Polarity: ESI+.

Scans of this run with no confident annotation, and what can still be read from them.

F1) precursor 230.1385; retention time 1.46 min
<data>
<ion mz="56.9653" y="96"/>
<ion mz="76.0394" y="93"/>
<ion mz="81.0700" y="206" label="C6H9+ (C5H11NO4 lost)"/>
<ion mz="84.9597" y="336"/>
<ion mz="93.0702" y="54" label="C7H9+ (C4H11NO4 lost)"/>
<ion mz="100.9910" y="120"/>
<ion mz="109.0648" y="273" label="C7H9O+ (C4H11NO3 lost)"/>
<ion mz="119.0014" y="101"/>
<ion mz="127.0389" y="97" label="C6H7O3+ (C5H13NO lost)"/>
<ion mz="128.9507" y="246"/>
<ion mz="137.0597" y="999" label="C8H9O2+ (C3H11NO2 lost)"/>
<ion mz="146.9618" y="84"/>
<ion mz="155.0708" y="168" label="C8H11O3+ (C3H9NO lost)"/>
<ion mz="158.9616" y="72"/>
<ion mz="161.0125" y="74"/>
<ion mz="161.9605" y="58"/>
<ion mz="166.0863" y="90" label="C9H12NO2+ (C2H8O2 lost)"/>
<ion mz="167.0700" y="263" label="C9H11O3+ (C2H9NO lost)"/>
<ion mz="179.0226" y="356"/>
<ion mz="179.9709" y="99"/>
<ion mz="184.0967" y="591" label="C9H14NO3+ (C2H6O lost)"/>
<ion mz="185.0807" y="209" label="C9H13O4+ (C2H7N lost)"/>
<ion mz="189.0067" y="103"/>
<ion mz="192.9111" y="105"/>
<ion mz="197.0334" y="225"/>
<ion mz="207.0178" y="254"/>
<ion mz="210.9217" y="64"/>
<ion mz="212.0930" y="92"/>
</data>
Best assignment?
Tentative composition C11H20NO4+. (p = 0.54)

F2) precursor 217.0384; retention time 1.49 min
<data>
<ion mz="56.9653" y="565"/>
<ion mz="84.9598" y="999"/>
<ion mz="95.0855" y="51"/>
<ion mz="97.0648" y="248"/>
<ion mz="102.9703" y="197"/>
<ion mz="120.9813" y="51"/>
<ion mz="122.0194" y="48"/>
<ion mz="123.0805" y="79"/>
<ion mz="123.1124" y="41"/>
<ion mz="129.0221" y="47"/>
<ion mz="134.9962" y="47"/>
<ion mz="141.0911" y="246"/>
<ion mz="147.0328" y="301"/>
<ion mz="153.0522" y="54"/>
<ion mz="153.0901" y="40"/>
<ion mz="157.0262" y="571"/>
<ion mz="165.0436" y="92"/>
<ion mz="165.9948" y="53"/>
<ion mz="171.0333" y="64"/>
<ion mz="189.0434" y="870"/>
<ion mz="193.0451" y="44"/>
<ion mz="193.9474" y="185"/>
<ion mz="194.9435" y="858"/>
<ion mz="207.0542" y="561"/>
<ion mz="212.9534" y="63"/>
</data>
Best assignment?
Mass differences fit CO to 189.0434. Low-mass fragments fit 97.0648 C6H9O+.

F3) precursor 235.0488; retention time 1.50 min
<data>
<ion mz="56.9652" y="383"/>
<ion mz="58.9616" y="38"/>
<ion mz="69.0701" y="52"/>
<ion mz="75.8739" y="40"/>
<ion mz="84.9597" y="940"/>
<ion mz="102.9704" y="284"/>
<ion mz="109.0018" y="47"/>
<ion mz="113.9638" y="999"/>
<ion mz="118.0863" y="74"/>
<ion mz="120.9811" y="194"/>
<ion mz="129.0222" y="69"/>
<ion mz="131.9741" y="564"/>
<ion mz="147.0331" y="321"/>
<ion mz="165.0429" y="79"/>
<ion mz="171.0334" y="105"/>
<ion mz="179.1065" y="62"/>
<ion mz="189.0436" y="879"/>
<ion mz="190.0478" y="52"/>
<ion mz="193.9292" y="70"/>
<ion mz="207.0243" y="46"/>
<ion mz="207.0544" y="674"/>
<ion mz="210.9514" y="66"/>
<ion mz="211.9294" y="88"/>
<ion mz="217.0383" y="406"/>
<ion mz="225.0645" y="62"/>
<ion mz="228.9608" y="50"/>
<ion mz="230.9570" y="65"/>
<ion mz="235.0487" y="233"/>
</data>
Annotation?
Probably not a sample metabolite as such: calcium adduct ion, CaC7H15O6+. (p = 0.60)

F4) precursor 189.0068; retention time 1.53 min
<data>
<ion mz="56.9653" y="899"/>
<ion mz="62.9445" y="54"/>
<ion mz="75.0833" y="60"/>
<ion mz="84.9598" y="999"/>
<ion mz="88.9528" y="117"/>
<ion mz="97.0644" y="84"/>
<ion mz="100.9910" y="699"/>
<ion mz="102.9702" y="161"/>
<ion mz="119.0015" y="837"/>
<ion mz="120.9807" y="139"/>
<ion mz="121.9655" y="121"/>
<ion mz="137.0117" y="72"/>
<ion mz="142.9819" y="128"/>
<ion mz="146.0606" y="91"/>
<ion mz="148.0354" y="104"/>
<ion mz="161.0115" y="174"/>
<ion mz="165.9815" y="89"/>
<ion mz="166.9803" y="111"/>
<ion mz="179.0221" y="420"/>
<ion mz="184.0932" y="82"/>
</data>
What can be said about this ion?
Probably not a sample metabolite as such: calcium adduct ion, CaC5H9O5+. (p = 0.97)

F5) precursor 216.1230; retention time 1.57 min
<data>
<ion mz="56.9653" y="191"/>
<ion mz="58.9948" y="19"/>
<ion mz="67.0546" y="19"/>
<ion mz="76.0395" y="140" label="C2H6NO2+ (C8H12O2 lost)"/>
<ion mz="79.9063" y="18"/>
<ion mz="81.0699" y="32"/>
<ion mz="84.8985" y="20"/>
<ion mz="84.9598" y="347"/>
<ion mz="95.0855" y="999" label="C7H11+ (C3H7NO4 lost)"/>
<ion mz="97.0646" y="194" label="C6H9O+ (C4H9NO3 lost)"/>
<ion mz="99.0438" y="25"/>
<ion mz="100.0477" y="22"/>
<ion mz="102.9702" y="85"/>
<ion mz="120.9804" y="25"/>
<ion mz="123.0806" y="205" label="C8H11O+ (C2H7NO3 lost)"/>
<ion mz="141.0910" y="275" label="C8H13O2+ (C2H5NO2 lost)"/>
<ion mz="147.0327" y="53"/>
<ion mz="157.0263" y="567"/>
<ion mz="165.0074" y="88"/>
<ion mz="165.9030" y="26"/>
<ion mz="183.0179" y="49"/>
<ion mz="189.0438" y="198"/>
<ion mz="192.9486" y="46"/>
<ion mz="193.0023" y="89"/>
<ion mz="193.9466" y="27"/>
<ion mz="198.1124" y="26"/>
<ion mz="207.0533" y="154"/>
<ion mz="216.1225" y="118" label="precursor"/>
</data>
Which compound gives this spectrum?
Likely formula C10H17NO4 ([M+H]+, ion C10H18NO4+). Likely class: Carboxylic acids and derivatives. (p = 0.88)

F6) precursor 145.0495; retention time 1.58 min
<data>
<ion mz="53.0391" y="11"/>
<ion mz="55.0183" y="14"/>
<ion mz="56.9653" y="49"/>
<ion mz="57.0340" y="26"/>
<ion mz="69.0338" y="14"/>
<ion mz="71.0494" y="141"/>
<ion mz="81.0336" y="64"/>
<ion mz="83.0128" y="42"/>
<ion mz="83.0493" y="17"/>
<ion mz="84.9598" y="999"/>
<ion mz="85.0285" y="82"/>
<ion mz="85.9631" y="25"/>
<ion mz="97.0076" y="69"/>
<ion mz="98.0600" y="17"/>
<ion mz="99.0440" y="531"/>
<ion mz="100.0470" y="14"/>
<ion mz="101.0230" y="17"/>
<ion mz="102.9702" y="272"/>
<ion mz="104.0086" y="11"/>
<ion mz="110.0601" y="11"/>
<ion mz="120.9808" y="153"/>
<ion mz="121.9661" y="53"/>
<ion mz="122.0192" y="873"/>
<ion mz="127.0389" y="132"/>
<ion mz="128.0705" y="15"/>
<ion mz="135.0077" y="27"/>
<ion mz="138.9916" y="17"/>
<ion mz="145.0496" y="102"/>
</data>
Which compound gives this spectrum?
Tentative composition C6H9O4+. Much of the strong signal is not assigned to this ion.

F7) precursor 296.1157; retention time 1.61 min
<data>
<ion mz="52.0358" y="12"/>
<ion mz="60.0746" y="14"/>
<ion mz="84.0443" y="23"/>
<ion mz="84.9599" y="20"/>
<ion mz="99.0807" y="14"/>
<ion mz="108.9954" y="69" label="C2H5O3S+ (C9H17NO3 lost)"/>
<ion mz="120.0808" y="245" label="C8H10N+ (C3H12O6S lost)"/>
<ion mz="121.0841" y="18"/>
<ion mz="130.0507" y="18"/>
<ion mz="136.0063" y="296" label="C3H6NO3S+ (C8H16O3 lost)"/>
<ion mz="152.0376" y="95" label="C4H10NO3S+ (C7H12O3 lost)"/>
<ion mz="166.0863" y="138" label="C9H12NO2+ (C2H10O4S lost)"/>
<ion mz="182.0118" y="999" label="C4H8NO5S+ (C7H14O lost)"/>
<ion mz="182.9321" y="17"/>
<ion mz="194.8682" y="15"/>
<ion mz="204.9326" y="20"/>
<ion mz="232.9281" y="108"/>
<ion mz="250.9389" y="35"/>
<ion mz="266.8276" y="17"/>
<ion mz="272.9211" y="22"/>
</data>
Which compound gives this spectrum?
Likely formula C11H21NO6S ([M+H]+, ion C11H22NO6S+). This scan alone may not settle the call. (p = 0.81).
Possible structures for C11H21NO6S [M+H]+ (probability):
  CCCCCC(=O)CC(NCCS(=O)(=O)O)C(=O)O (in silico) (15%)
  other (85%)

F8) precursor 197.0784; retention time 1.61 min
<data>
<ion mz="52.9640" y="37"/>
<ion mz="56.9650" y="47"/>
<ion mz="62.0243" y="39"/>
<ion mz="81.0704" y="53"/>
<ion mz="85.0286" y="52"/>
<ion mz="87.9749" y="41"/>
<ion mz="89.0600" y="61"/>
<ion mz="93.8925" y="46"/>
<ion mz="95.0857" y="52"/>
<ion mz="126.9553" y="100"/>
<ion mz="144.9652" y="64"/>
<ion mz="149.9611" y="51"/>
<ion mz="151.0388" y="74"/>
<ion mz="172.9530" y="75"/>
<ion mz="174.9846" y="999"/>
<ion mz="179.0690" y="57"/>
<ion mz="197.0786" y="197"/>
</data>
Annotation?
Low-mass fragments fit 95.0857 C7H11+, 89.0600 C4H9O2+, 85.0286 C4H5O2+, 81.0704 C6H9+.

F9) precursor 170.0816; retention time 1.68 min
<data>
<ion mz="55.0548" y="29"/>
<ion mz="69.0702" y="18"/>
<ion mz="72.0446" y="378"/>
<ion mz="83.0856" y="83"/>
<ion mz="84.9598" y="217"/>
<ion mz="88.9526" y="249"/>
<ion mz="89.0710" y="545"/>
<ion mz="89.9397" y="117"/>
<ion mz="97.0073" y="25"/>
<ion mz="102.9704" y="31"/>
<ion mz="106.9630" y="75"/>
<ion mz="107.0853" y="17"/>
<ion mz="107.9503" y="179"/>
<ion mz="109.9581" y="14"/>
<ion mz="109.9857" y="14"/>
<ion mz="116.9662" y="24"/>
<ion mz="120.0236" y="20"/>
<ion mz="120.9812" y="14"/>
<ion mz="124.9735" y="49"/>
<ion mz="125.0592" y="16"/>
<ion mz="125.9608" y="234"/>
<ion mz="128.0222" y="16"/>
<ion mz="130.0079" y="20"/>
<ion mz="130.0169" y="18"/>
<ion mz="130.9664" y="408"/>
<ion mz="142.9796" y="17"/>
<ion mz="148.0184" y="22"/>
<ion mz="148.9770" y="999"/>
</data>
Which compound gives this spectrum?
Low-mass fragments fit 89.0710 C3H9N2O+, 83.0856 C6H11+, 72.0446 C3H6NO+.

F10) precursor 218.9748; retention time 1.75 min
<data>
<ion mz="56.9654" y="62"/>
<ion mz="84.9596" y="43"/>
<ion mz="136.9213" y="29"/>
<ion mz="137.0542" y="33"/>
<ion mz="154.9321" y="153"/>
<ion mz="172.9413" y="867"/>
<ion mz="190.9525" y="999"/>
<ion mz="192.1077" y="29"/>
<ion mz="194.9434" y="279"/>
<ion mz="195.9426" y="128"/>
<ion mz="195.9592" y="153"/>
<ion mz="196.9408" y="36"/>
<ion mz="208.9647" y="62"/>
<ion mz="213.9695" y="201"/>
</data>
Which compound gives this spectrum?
Likely inorganic or metal-containing ion. (p = 0.80)

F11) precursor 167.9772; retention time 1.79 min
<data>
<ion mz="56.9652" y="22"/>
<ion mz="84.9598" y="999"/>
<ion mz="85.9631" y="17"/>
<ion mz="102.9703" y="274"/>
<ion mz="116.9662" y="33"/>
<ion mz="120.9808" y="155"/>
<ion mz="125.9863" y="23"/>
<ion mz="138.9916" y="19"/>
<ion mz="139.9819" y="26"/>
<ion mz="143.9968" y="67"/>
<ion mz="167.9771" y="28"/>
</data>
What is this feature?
Likely inorganic or metal-containing ion. (p = 0.80)

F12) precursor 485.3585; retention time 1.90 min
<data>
<ion mz="51.9270" y="41"/>
<ion mz="64.0071" y="47"/>
<ion mz="67.0040" y="47"/>
<ion mz="84.0810" y="63" label="C5H10N+"/>
<ion mz="102.0915" y="999" label="C5H12NO+"/>
<ion mz="296.2496" y="51"/>
<ion mz="302.1955" y="110" label="C15H28NO5+ (C11H21NO lost)"/>
<ion mz="416.8083" y="63"/>
<ion mz="429.6627" y="51"/>
<ion mz="485.3582" y="637" label="precursor"/>
</data>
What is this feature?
Likely formula C26H48N2O6 ([M+H]+, ion C26H49N2O6+). (p = 0.89).
Possible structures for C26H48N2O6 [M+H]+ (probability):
  CC1(C)CC(OC(=O)CCC(=O)OC2CC(C)(C)N(CCO)C(C)(C)C2)CC(C)(C)N1CCO (45%)
  CC1(C)CC(C(CC(=O)O)(C(=O)O)C2CC(C)(C)N(CCO)C(C)(C)C2)CC(C)(C)N1CCO (9%)
  CCON1C(C)(C)CC(OC(=O)CCC(=O)OC2CC(C)(C)N(OCC)C(C)(C)C2)CC1(C)C (9%)
  CON1C(C)(C)CC(OC(=O)CCCCC(=O)OC2CC(C)(C)N(OC)C(C)(C)C2)CC1(C)C (6%)
  CC(O)N1C(C)(C)CC(OC(=O)CCC(=O)OC2CC(C)(C)N(C(C)O)C(C)(C)C2)CC1(C)C (4%)
  other (27%)

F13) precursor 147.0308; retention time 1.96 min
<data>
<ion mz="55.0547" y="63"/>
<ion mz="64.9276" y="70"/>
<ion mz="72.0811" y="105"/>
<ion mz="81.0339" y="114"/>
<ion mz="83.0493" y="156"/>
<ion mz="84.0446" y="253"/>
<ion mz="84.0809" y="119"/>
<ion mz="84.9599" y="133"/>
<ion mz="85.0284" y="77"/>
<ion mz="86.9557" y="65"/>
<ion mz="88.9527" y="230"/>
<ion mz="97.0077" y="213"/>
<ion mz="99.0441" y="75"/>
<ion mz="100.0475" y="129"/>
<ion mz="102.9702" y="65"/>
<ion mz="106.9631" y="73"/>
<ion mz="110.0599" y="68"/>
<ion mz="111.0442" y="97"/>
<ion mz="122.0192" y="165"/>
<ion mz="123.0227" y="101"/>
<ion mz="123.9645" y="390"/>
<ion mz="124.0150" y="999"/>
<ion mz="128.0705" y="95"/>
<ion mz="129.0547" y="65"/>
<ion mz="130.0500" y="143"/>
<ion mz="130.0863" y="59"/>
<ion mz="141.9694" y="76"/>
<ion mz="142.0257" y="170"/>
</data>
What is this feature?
Low-mass fragments fit 85.0284 C4H5O2+, 84.0446 C4H6NO+, 83.0493 C5H7O+, 81.0339 C5H5O+, 55.0547 C4H7+. Often a marker: 84.0446 (glutamate or glutamine fragment); isomers are possible.

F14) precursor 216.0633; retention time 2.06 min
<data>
<ion mz="59.0122" y="26"/>
<ion mz="84.9598" y="160"/>
<ion mz="102.9699" y="35"/>
<ion mz="145.0499" y="39"/>
<ion mz="146.9952" y="31"/>
<ion mz="157.0261" y="999" label="C8H6NaO2+ (C2H5NO lost)"/>
<ion mz="165.0072" y="112"/>
<ion mz="176.1006" y="37"/>
<ion mz="183.0173" y="36"/>
<ion mz="192.9481" y="72"/>
<ion mz="193.0025" y="37"/>
<ion mz="193.9482" y="54"/>
<ion mz="198.1120" y="51"/>
<ion mz="216.0630" y="210" label="precursor"/>
</data>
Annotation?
Likely Phenylacetylglycine, O=C(O)CNC(=O)Cc1ccccc1 (C10H11NO3, [M+Na]+). This ion alone may not settle the call. (p = 0.86)

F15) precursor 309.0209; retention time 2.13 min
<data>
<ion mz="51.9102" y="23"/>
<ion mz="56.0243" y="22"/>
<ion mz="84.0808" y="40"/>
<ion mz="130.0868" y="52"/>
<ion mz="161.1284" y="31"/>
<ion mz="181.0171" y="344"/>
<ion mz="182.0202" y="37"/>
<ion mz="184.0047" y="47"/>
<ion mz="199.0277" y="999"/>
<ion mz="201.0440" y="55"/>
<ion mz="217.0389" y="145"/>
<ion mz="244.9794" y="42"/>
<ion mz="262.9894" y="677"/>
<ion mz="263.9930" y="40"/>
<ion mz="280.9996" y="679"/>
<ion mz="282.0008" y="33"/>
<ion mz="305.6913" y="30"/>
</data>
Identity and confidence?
Probably not a sample metabolite as such: calcium adduct ion, CaC11H13N2O4S+. (p = 0.67)

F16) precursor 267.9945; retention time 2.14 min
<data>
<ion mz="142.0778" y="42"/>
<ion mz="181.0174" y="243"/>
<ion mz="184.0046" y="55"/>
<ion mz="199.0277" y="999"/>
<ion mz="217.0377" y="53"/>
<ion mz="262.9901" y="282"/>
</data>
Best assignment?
Likely metal adduct ion. (p = 0.72)

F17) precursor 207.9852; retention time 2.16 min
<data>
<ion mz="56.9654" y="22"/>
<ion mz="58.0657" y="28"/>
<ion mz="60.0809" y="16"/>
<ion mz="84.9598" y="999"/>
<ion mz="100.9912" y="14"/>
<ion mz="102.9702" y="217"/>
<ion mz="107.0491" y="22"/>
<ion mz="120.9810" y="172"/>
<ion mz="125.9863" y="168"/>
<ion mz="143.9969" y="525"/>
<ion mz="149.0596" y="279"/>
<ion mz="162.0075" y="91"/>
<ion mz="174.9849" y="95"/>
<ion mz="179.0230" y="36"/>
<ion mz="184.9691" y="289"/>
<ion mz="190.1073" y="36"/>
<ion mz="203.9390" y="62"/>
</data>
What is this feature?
Likely inorganic or metal-containing ion. (p = 0.80)

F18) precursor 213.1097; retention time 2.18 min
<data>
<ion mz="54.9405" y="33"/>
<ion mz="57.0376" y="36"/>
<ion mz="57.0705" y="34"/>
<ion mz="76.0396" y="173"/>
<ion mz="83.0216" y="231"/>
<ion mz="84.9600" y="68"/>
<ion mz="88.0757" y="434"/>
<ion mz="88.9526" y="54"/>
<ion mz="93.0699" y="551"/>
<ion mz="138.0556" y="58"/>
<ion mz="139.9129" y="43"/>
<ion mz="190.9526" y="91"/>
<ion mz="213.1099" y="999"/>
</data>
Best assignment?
Tentative composition C9H18NaO4+. This ion alone may not settle the call.

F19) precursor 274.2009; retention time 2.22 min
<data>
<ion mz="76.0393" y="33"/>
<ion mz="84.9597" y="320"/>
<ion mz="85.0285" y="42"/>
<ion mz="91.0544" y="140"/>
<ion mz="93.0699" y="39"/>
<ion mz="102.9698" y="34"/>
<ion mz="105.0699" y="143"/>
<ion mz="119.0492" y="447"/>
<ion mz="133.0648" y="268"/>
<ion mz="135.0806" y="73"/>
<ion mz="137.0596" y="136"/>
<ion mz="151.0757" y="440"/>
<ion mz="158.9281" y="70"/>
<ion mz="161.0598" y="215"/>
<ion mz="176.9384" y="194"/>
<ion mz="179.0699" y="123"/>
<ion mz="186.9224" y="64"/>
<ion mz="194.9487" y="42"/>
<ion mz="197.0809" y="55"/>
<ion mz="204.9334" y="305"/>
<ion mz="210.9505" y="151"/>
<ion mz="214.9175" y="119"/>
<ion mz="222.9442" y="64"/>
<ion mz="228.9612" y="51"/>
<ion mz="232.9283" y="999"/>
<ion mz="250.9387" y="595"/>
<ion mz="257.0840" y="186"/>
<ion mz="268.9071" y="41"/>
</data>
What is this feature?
Tentative composition C14H28NO4+. This ion alone may not settle the call. Much of the strong signal is not assigned to this ion.
